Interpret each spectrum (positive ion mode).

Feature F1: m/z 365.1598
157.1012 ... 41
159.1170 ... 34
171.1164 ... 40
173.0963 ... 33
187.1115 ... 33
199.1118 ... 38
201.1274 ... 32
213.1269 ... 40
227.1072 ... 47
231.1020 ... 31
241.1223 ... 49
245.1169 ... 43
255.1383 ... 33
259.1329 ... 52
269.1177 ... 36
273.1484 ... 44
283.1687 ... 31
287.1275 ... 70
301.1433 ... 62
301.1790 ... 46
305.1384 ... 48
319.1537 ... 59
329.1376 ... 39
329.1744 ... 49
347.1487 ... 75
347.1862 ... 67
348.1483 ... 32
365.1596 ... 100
C19H25O7+; most likely C19H24O7 as [M+H]+. No structure assigned. Elutes at 6.6 min.
Peaks: 157.1012 = C12H13+ | 159.1170 = C12H15+ | 171.1164 = C13H15+ | 173.0963 = C12H13O+ | 187.1115 = C13H15O+ | 199.1118 = C14H15O+ | 201.1274 = C14H17O+ | 213.1269 = C15H17O+ | 227.1072 = C15H15O2+ | 231.1020 = C14H15O3+ | 241.1223 = C16H17O2+ | 245.1169 = C15H17O3+ | 255.1383 = C17H19O2+ | 259.1329 = C16H19O3+ | 269.1177 = C17H17O3+ (loss of C2H8O4) | 273.1484 = C17H21O3+ (loss of C2H4O4) | 287.1275 = C17H19O4+ (loss of C2H6O3) | 301.1433 = C18H21O4+ (loss of CH2O2 + H2O) | 305.1384 = C17H21O5+ (loss of C2H4O2) | 319.1537 = C18H23O5+ (loss of CH2O2) | 329.1376 = C19H21O5+ (loss of 2 H2O) | 347.1487 = C19H23O6+ (loss of H2O) | 365.1596 = C19H25O7+ (precursor)

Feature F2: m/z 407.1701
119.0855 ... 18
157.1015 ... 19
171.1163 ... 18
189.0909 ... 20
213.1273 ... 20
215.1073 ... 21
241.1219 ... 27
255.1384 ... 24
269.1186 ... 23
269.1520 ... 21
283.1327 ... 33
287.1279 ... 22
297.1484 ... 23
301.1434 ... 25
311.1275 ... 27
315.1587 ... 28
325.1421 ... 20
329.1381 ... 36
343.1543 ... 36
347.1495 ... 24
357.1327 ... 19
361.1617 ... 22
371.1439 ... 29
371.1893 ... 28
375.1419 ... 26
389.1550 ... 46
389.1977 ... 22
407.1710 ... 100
C21H27O8+; most likely C21H26O8 as [M+H]+. No structure assigned. Elutes at 6.3 min.
Peaks: 119.0855 = C9H11+ | 157.1015 = C12H13+ | 171.1163 = C13H15+ | 189.0909 = C12H13O2+ | 213.1273 = C15H17O+ | 215.1073 = C14H15O2+ | 241.1219 = C16H17O2+ | 255.1384 = C17H19O2+ | 283.1327 = C18H19O3+ | 287.1279 = C17H19O4+ | 297.1484 = C19H21O3+ | 301.1434 = C18H21O4+ | 311.1275 = C19H19O4+ (loss of C2H8O4) | 315.1587 = C19H23O4+ (loss of C2H4O4) | 325.1421 = C20H21O4+ (loss of CH6O4) | 329.1381 = C19H21O5+ (loss of C2H6O3) | 343.1543 = C20H23O5+ (loss of CH2O2 + H2O) | 347.1495 = C19H23O6+ (loss of C2H4O2) | 357.1327 = C20H21O6+ (loss of CH6O2) | 407.1710 = C21H27O8+ (precursor)

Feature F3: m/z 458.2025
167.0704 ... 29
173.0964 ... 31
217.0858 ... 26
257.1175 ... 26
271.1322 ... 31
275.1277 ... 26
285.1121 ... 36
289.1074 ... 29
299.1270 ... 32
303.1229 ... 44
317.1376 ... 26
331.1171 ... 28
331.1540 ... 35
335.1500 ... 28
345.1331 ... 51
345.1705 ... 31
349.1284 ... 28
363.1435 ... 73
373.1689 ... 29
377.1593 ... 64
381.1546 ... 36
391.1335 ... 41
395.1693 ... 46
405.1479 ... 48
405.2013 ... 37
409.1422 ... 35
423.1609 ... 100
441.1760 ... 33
Ion formula C21H32NO10+; adduct and structure open. Elutes at 6.5 min.
Peaks: 167.0704 = C9H11O3+ | 173.0964 = C12H13O+ | 217.0858 = C13H13O3+ | 275.1277 = C16H19O4+ | 299.1270 = C18H19O4+ | 317.1376 = C18H21O5+ | 331.1171 = C18H19O6+ | 331.1540 = C19H23O5+ | 335.1500 = C18H23O6+ | 345.1331 = C19H21O6+ | 345.1705 = C20H25O5+ | 349.1284 = C18H21O7+ | 363.1435 = C19H23O7+ (loss of C2H9NO3) | 377.1593 = C20H25O7+ (loss of CH7NO3) | 381.1546 = C19H25O8+ (loss of C2H7NO2) | 395.1693 = C20H27O8+ (loss of CH5NO2) | 405.2013 = C18H31NO9+• | 441.1760 = C21H29O10+ (loss of NH3)

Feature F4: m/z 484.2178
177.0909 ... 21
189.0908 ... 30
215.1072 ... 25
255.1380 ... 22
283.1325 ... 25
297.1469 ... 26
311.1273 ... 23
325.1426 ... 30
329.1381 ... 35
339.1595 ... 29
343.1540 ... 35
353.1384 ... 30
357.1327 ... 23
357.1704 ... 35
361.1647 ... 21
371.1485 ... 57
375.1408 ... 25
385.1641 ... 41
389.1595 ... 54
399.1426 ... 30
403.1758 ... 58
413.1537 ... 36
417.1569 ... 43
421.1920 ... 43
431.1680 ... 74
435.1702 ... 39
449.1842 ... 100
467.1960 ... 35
C23H34NO10+; most likely C23H30O10 as [M+NH4]+. No structure assigned. Elutes at 6.0 min.
Peaks: 177.0909 = C11H13O2+ | 189.0908 = C12H13O2+ | 215.1072 = C14H15O2+ | 255.1380 = C17H19O2+ | 325.1426 = C20H21O4+ | 339.1595 = C21H23O4+ | 343.1540 = C20H23O5+ | 353.1384 = C21H21O5+ | 357.1327 = C20H21O6+ | 357.1704 = C21H25O5+ | 361.1647 = C20H25O6+ | 371.1485 = C21H23O6+ | 385.1641 = C22H25O6+ (loss of CH9NO4) | 389.1595 = C21H25O7+ (loss of C2H9NO3) | 399.1426 = C22H23O7+ (loss of CH11NO3) | 403.1758 = C22H27O7+ (loss of CH7NO3)

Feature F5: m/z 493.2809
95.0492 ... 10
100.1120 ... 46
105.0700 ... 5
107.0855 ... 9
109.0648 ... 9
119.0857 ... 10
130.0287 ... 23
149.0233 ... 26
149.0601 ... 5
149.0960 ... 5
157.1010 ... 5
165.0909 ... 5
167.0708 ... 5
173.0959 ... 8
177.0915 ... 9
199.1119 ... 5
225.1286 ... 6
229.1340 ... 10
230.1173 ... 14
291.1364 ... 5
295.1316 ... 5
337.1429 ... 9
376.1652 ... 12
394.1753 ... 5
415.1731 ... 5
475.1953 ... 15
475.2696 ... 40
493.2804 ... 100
C28H37N4O4+; most likely C28H36N4O4 as [M+H]+. No structure assigned. Likely class: Benzene and substituted derivatives. This scan alone may not settle the call. Elutes at 6.8 min.
Chance of each structure for C28H36N4O4 [M+H]+: O=C1NCCCCCCNC(=O)c2cccc(c2)C(=O)NCCCCCCNC(=O)c2cccc1c2: 0.24 | O=C1NCCCCCCNC(=O)c2ccc(cc2)C(=O)NCCCCCCNC(=O)c2ccc1cc2: 0.05 | none of these: 0.71
Peaks: 95.0492 = C6H7O+ | 100.1120 = C6H14N+ | 105.0700 = C8H9+ | 107.0855 = C8H11+ | 109.0648 = C7H9O+ | 119.0857 = C9H11+ | 149.0233 = C8H5O3+ | 149.0601 = C9H9O2+ | 149.0960 = C10H13O+ | 157.1010 = C12H13+ | 165.0909 = C10H13O2+ | 167.0708 = C9H11O3+ | 173.0959 = C12H13O+ | 177.0915 = C11H13O2+ | 199.1119 = C14H15O+ | 229.1340 = C14H17N2O+ | 230.1173 = C14H16NO2+ | 291.1364 = C18H17N3O+• | 337.1429 = C21H21O4+ | 376.1652 = C22H22N3O3+ | 394.1753 = C22H24N3O4+ (loss of C6H13N) | 475.2696 = C28H35N4O3+ (loss of H2O) | 493.2804 = C28H37N4O4+ (precursor)

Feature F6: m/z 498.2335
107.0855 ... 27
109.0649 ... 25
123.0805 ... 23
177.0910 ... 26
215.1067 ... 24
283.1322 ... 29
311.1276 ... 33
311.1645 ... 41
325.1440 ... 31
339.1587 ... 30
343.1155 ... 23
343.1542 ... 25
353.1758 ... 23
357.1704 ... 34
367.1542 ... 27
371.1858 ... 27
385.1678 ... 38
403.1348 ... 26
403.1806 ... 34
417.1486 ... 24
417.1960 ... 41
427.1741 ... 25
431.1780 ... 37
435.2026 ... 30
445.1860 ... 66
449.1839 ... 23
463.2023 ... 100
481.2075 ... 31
Ion formula C24H36NO10+; adduct and structure open. Elutes at 6.5 min.
Peaks: 107.0855 = C8H11+ | 109.0649 = C7H9O+ | 123.0805 = C8H11O+ | 177.0910 = C11H13O2+ | 215.1067 = C14H15O2+ | 339.1587 = C21H23O4+ | 353.1758 = C22H25O4+ | 357.1704 = C21H25O5+ | 367.1542 = C22H23O5+ | 371.1858 = C22H27O5+ | 427.1741 = C24H27O7+ (loss of H9NO3) | 431.1780 = C19H29NO10+• | 435.2026 = C23H31O8+ (loss of CH5NO2) | 445.1860 = C24H29O8+ (loss of 2 H2O + NH3) | 481.2075 = C24H33O10+ (loss of NH3)

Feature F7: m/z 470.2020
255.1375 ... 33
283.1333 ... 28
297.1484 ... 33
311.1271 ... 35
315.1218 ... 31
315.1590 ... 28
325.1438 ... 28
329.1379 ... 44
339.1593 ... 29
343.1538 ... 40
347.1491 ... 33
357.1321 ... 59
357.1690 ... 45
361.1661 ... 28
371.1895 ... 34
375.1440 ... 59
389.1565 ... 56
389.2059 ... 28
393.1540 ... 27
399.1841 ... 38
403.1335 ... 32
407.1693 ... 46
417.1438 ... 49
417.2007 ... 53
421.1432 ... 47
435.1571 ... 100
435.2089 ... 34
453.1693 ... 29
Ion formula C22H32NO10+; adduct and structure open. Elutes at 6.2 min.
Peaks: 255.1375 = C17H19O2+ | 297.1484 = C19H21O3+ | 311.1271 = C19H19O4+ | 315.1590 = C19H23O4+ | 325.1438 = C20H21O4+ | 329.1379 = C19H21O5+ | 339.1593 = C21H23O4+ | 343.1538 = C20H23O5+ | 347.1491 = C19H23O6+ | 357.1321 = C20H21O6+ | 357.1690 = C21H25O5+ | 361.1661 = C20H25O6+ | 375.1440 = C20H23O7+ (loss of C2H9NO3) | 393.1540 = C20H25O8+ (loss of C2H7NO2) | 407.1693 = C21H27O8+ (loss of CH5NO2) | 417.2007 = C19H31NO9+•

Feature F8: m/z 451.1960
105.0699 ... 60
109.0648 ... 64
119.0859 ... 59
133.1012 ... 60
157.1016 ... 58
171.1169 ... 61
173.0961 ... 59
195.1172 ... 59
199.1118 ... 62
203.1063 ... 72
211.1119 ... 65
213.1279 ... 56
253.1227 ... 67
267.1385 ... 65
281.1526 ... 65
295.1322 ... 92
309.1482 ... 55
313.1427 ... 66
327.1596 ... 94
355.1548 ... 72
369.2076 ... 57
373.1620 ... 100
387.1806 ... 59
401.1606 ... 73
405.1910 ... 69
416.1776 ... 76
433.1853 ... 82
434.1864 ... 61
Tentative composition C23H31O9+. Elutes at 6.8 min.
Peaks: 105.0699 = C8H9+ | 109.0648 = C7H9O+ | 119.0859 = C9H11+ | 133.1012 = C10H13+ | 157.1016 = C12H13+ | 171.1169 = C13H15+ | 173.0961 = C12H13O+ | 195.1172 = C15H15+ | 199.1118 = C14H15O+ | 203.1063 = C13H15O2+ | 211.1119 = C15H15O+ | 213.1279 = C15H17O+ | 253.1227 = C17H17O2+ | 267.1385 = C18H19O2+ | 281.1526 = C19H21O2+ | 309.1482 = C20H21O3+ | 313.1427 = C19H21O4+ | 327.1596 = C20H23O4+ | 355.1548 = C21H23O5+ (loss of C2H8O4) | 387.1806 = C22H27O6+ (loss of CH2O2 + H2O) | 401.1606 = C22H25O7+ (loss of CH6O2) | 405.1910 = C22H29O7+ (loss of CH2O2) | 433.1853 = C23H29O8+ (loss of H2O)

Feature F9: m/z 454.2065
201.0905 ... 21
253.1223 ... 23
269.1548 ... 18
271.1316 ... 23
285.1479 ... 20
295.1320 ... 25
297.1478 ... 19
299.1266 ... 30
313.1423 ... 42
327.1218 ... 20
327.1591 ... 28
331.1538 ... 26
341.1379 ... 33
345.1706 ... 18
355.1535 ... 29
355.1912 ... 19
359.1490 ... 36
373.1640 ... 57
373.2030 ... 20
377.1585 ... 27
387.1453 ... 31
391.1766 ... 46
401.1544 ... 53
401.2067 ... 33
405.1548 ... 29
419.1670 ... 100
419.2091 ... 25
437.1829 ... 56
C22H32NO9+; most likely C22H28O9 as [M+NH4]+. No structure assigned. Elutes at 6.3 min.
Peaks: 201.0905 = C13H13O2+ | 269.1548 = C18H21O2+ | 285.1479 = C18H21O3+ | 295.1320 = C19H19O3+ | 297.1478 = C19H21O3+ | 313.1423 = C19H21O4+ | 327.1218 = C19H19O5+ | 327.1591 = C20H23O4+ | 331.1538 = C19H23O5+ | 341.1379 = C20H21O5+ | 345.1706 = C20H25O5+ | 355.1535 = C21H23O5+ (loss of CH9NO4) | 359.1490 = C20H23O6+ (loss of C2H9NO3) | 373.1640 = C21H25O6+ (loss of CH7NO3) | 377.1585 = C20H25O7+ (loss of C2H7NO2) | 387.1453 = C21H23O7+ (loss of CH9NO2) | 391.1766 = C21H27O7+ (loss of CH5NO2) | 405.1548 = C21H25O8+ (loss of CH7NO)

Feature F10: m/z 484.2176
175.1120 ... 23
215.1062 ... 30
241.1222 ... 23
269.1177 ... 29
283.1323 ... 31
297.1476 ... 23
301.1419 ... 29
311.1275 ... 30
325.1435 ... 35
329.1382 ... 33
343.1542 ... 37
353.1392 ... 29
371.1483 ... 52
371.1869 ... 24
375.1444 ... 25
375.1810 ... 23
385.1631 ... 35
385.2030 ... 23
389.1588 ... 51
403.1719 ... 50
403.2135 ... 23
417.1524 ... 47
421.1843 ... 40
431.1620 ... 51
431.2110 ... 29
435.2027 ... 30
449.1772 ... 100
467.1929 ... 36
C23H34NO10+; most likely C23H30O10 as [M+NH4]+. No structure assigned. Elutes at 6.5 min.
Peaks: 175.1120 = C12H15O+ | 215.1062 = C14H15O2+ | 241.1222 = C16H17O2+ | 325.1435 = C20H21O4+ | 343.1542 = C20H23O5+ | 353.1392 = C21H21O5+ | 371.1483 = C21H23O6+ | 371.1869 = C22H27O5+ | 375.1444 = C20H23O7+ | 375.1810 = C21H27O6+ | 385.1631 = C22H25O6+ (loss of CH9NO4) | 389.1588 = C21H25O7+ (loss of C2H9NO3) | 417.1524 = C22H25O8+ (loss of CH9NO2) | 421.1843 = C22H29O8+ (loss of CH5NO2) | 467.1929 = C23H31O10+ (loss of NH3)

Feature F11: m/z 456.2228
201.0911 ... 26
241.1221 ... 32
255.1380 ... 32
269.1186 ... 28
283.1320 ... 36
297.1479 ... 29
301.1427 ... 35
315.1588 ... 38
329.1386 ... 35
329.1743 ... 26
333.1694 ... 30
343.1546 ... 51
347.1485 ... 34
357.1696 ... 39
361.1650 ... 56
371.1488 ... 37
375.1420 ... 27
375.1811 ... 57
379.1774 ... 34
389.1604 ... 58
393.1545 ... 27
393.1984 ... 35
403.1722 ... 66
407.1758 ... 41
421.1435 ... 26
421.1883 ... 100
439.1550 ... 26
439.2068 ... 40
Ion formula C22H34NO9+; adduct and structure open. Elutes at 6.8 min.
Peaks: 201.0911 = C13H13O2+ | 241.1221 = C16H17O2+ | 297.1479 = C19H21O3+ | 315.1588 = C19H23O4+ | 329.1386 = C19H21O5+ | 329.1743 = C20H25O4+ | 333.1694 = C19H25O5+ | 343.1546 = C20H23O5+ | 347.1485 = C19H23O6+ | 357.1696 = C21H25O5+ (loss of CH9NO4) | 361.1650 = C20H25O6+ (loss of C2H9NO3) | 371.1488 = C21H23O6+ (loss of CH11NO3) | 375.1811 = C21H27O6+ (loss of CH7NO3) | 389.1604 = C21H25O7+ (loss of CH9NO2) | 393.1545 = C20H25O8+ (loss of C2H9NO)

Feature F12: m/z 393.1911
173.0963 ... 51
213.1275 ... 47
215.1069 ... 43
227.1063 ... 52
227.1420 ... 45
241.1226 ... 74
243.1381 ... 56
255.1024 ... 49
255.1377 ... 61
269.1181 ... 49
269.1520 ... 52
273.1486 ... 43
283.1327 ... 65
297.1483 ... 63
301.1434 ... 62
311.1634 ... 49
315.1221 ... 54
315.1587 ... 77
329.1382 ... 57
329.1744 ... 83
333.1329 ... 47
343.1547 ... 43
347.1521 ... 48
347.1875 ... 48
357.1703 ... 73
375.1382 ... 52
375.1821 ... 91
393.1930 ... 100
C21H29O7+; most likely C21H28O7 as [M+H]+. No structure assigned. Elutes at 6.5 min.
Chance of each structure for C21H28O7 [M+H]+: COC1=C(C)C2CC(=O)OC3C(O)C4C(C)CC(O)C(=O)C4(C)C(C1=O)C23C: 0.08 | Nothospondin, COC1=C(C)C2CC(=O)OC3CC4C(C)C(O)C(O)C(=O)C4(C)C(C1=O)C32C: 0.06 | none of these: 0.86
Peaks: 173.0963 = C12H13O+ | 213.1275 = C15H17O+ | 215.1069 = C14H15O2+ | 227.1063 = C15H15O2+ | 227.1420 = C16H19O+ | 241.1226 = C16H17O2+ | 243.1381 = C16H19O2+ | 255.1377 = C17H19O2+ | 273.1486 = C17H21O3+ | 283.1327 = C18H19O3+ | 297.1483 = C19H21O3+ (loss of C2H8O4) | 301.1434 = C18H21O4+ (loss of C3H8O3) | 311.1634 = C20H23O3+ (loss of CH6O4) | 315.1221 = C18H19O5+ (loss of C3H10O2) | 315.1587 = C19H23O4+ (loss of C2H6O3) | 329.1382 = C19H21O5+ (loss of C2H8O2) | 329.1744 = C20H25O4+ (loss of CH2O2 + H2O) | 333.1329 = C18H21O6+ (loss of C3H8O) | 343.1547 = C20H23O5+ (loss of CH6O2) | 357.1703 = C21H25O5+ (loss of 2 H2O) | 393.1930 = C21H29O7+ (precursor)

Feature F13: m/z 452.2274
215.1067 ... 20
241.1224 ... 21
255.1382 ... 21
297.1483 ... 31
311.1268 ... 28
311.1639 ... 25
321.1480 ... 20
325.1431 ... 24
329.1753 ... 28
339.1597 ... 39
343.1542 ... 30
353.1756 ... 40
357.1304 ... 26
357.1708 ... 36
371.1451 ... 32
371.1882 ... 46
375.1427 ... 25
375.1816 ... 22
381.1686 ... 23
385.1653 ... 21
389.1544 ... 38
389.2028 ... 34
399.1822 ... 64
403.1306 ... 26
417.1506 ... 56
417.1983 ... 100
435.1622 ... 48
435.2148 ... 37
Tentative composition C23H34NO8+. Another ion of the same compound would help confirm this. Elutes at 6.5 min.
Peaks: 215.1067 = C14H15O2+ | 241.1224 = C16H17O2+ | 255.1382 = C17H19O2+ | 311.1639 = C20H23O3+ | 321.1480 = C21H21O3+ | 325.1431 = C20H21O4+ | 329.1753 = C20H25O4+ | 339.1597 = C21H23O4+ | 343.1542 = C20H23O5+ | 353.1756 = C22H25O4+ (loss of CH9NO4) | 357.1708 = C21H25O5+ (loss of C2H9NO3) | 375.1427 = C20H23O7+ (loss of C3H11NO) | 375.1816 = C21H27O6+ (loss of C2H7NO2) | 381.1686 = C23H25O5+ (loss of H9NO3) | 385.1653 = C22H25O6+ (loss of CH9NO2) | 389.2028 = C18H31NO8+• | 399.1822 = C23H27O6+ (loss of 2 H2O + NH3)

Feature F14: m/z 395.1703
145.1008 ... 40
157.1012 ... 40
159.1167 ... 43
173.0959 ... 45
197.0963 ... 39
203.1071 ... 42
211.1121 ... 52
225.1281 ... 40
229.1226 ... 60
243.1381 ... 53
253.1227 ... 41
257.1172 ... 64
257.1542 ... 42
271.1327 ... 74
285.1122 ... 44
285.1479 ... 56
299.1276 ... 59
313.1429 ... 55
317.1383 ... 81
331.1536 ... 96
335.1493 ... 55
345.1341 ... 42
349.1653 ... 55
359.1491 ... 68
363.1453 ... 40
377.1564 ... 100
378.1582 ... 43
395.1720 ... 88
C20H27O8+; most likely C20H26O8 as [M+H]+. No structure assigned. Elutes at 6.3 min.
Peaks: 145.1008 = C11H13+ | 157.1012 = C12H13+ | 159.1167 = C12H15+ | 173.0959 = C12H13O+ | 197.0963 = C14H13O+ | 203.1071 = C13H15O2+ | 211.1121 = C15H15O+ | 225.1281 = C16H17O+ | 229.1226 = C15H17O2+ | 243.1381 = C16H19O2+ | 253.1227 = C17H17O2+ | 257.1172 = C16H17O3+ | 257.1542 = C17H21O2+ | 271.1327 = C17H19O3+ | 285.1122 = C17H17O4+ | 285.1479 = C18H21O3+ | 299.1276 = C18H19O4+ (loss of C2H8O4) | 313.1429 = C19H21O4+ (loss of CH6O4) | 317.1383 = C18H21O5+ (loss of C2H6O3) | 331.1536 = C19H23O5+ (loss of CH2O2 + H2O) | 335.1493 = C18H23O6+ (loss of C2H4O2) | 345.1341 = C19H21O6+ (loss of CH6O2) | 349.1653 = C19H25O6+ (loss of CH2O2) | 359.1491 = C20H23O6+ (loss of 2 H2O) | 363.1453 = C19H23O7+ (loss of CH4O) | 395.1720 = C20H27O8+ (precursor)

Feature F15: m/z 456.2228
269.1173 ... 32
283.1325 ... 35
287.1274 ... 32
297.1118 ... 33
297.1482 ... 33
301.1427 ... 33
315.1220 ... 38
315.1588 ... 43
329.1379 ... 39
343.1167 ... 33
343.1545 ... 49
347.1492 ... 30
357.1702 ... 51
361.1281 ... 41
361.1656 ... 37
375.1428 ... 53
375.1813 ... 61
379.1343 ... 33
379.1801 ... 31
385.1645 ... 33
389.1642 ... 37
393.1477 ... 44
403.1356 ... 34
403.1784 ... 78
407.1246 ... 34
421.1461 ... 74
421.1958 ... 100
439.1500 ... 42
Ion formula C22H34NO9+; adduct and structure open. This scan alone may not settle the call. Elutes at 6.1 min.

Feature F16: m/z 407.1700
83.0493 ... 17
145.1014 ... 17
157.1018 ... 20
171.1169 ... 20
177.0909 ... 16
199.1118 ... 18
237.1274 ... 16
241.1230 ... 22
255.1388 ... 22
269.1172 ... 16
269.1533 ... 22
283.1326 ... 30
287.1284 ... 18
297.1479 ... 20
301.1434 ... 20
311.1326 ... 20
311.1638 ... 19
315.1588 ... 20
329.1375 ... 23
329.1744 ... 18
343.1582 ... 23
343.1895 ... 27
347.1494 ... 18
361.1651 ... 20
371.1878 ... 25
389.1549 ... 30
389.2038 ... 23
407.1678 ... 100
C21H27O8+; most likely C21H26O8 as [M+H]+. No structure assigned. Elutes at 6.8 min.
Peaks: 83.0493 = C5H7O+ | 145.1014 = C11H13+ | 157.1018 = C12H13+ | 171.1169 = C13H15+ | 177.0909 = C11H13O2+ | 199.1118 = C14H15O+ | 237.1274 = C17H17O+ | 241.1230 = C16H17O2+ | 255.1388 = C17H19O2+ | 269.1172 = C17H17O3+ | 269.1533 = C18H21O2+ | 283.1326 = C18H19O3+ | 287.1284 = C17H19O4+ | 297.1479 = C19H21O3+ | 301.1434 = C18H21O4+ | 311.1638 = C20H23O3+ (loss of CH4O5) | 315.1588 = C19H23O4+ (loss of C2H4O4) | 329.1375 = C19H21O5+ (loss of C2H6O3) | 329.1744 = C20H25O4+ (loss of CH2O4) | 347.1494 = C19H23O6+ (loss of C2H4O2) | 361.1651 = C20H25O6+ (loss of CH2O2) | 407.1678 = C21H27O8+ (precursor)

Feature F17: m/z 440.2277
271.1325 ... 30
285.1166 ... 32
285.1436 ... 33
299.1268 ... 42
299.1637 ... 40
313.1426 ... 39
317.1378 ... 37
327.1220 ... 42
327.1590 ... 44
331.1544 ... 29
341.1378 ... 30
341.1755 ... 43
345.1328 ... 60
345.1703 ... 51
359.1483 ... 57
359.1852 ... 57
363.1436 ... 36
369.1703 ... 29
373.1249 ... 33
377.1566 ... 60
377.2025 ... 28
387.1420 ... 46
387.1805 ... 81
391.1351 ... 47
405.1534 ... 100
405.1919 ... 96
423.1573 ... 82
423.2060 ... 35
C22H34NO8+; most likely C22H30O8 as [M+NH4]+. No structure assigned. Elutes at 6.3 min.
Peaks: 299.1637 = C19H23O3+ | 313.1426 = C19H21O4+ | 327.1220 = C19H19O5+ | 327.1590 = C20H23O4+ | 331.1544 = C19H23O5+ | 341.1378 = C20H21O5+ (loss of C2H13NO3) | 341.1755 = C21H25O4+ (loss of CH9NO4) | 345.1328 = C19H21O6+ (loss of C3H13NO2) | 345.1703 = C20H25O5+ (loss of C2H9NO3) | 359.1483 = C20H23O6+ (loss of C2H11NO2) | 359.1852 = C21H27O5+ (loss of CH7NO3) | 363.1436 = C19H23O7+ (loss of C3H11NO) | 369.1703 = C22H25O5+ (loss of H9NO3) | 387.1805 = C22H27O6+ (loss of 2 H2O + NH3) | 405.1919 = C22H29O7+ (loss of H2O + NH3)

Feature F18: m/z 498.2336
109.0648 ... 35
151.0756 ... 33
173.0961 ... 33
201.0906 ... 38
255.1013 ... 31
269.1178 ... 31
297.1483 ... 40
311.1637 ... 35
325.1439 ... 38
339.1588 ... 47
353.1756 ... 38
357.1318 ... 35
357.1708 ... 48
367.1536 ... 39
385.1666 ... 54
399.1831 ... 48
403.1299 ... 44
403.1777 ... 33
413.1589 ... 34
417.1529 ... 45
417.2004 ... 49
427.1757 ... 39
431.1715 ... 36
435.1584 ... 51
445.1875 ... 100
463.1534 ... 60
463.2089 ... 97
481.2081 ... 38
Tentative composition C24H36NO10+. Elutes at 6.0 min.
Peaks: 109.0648 = C7H9O+ | 151.0756 = C9H11O2+ | 173.0961 = C12H13O+ | 201.0906 = C13H13O2+ | 255.1013 = C16H15O3+ | 269.1178 = C17H17O3+ | 339.1588 = C21H23O4+ | 353.1756 = C22H25O4+ | 357.1708 = C21H25O5+ | 367.1536 = C22H23O5+ | 413.1589 = C23H25O7+ (loss of CH11NO3) | 417.1529 = C22H25O8+ (loss of C2H11NO2) | 417.2004 = C19H31NO9+• | 427.1757 = C24H27O7+ (loss of H9NO3) | 431.1715 = C23H27O8+ (loss of CH9NO2) | 445.1875 = C24H29O8+ (loss of 2 H2O + NH3) | 481.2081 = C24H33O10+ (loss of NH3)

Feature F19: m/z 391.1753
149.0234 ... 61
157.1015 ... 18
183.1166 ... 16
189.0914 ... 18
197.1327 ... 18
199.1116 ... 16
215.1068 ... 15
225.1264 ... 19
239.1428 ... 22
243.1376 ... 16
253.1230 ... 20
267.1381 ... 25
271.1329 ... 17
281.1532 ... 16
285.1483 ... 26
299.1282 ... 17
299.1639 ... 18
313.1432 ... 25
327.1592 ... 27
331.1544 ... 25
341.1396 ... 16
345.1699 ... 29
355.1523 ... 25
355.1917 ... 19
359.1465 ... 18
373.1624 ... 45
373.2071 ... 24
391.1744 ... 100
C21H27O7+; most likely C21H26O7 as [M+H]+. No structure assigned. Elutes at 6.8 min.
Peaks: 149.0234 = C8H5O3+ | 157.1015 = C12H13+ | 183.1166 = C14H15+ | 189.0914 = C12H13O2+ | 197.1327 = C15H17+ | 199.1116 = C14H15O+ | 215.1068 = C14H15O2+ | 225.1264 = C16H17O+ | 239.1428 = C17H19O+ | 243.1376 = C16H19O2+ | 253.1230 = C17H17O2+ | 267.1381 = C18H19O2+ | 271.1329 = C17H19O3+ | 281.1532 = C19H21O2+ | 285.1483 = C18H21O3+ | 299.1282 = C18H19O4+ (loss of C3H8O3) | 299.1639 = C19H23O3+ (loss of C2H4O4) | 313.1432 = C19H21O4+ (loss of C2H6O3) | 327.1592 = C20H23O4+ (loss of CH2O2 + H2O) | 331.1544 = C19H23O5+ (loss of C2H4O2) | 341.1396 = C20H21O5+ (loss of CH6O2) | 345.1699 = C20H25O5+ (loss of CH2O2) | 391.1744 = C21H27O7+ (precursor)

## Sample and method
Source given for the study: environmental samples
Acquired on: Q Exactive
Preparation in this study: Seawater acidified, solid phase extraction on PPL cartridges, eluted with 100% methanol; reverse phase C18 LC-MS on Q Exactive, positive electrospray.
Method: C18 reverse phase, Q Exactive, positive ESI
Extract: solid phase extraction (PPL), methanol
Material: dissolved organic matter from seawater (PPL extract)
Project: Lab ETNP 2017 and 2018
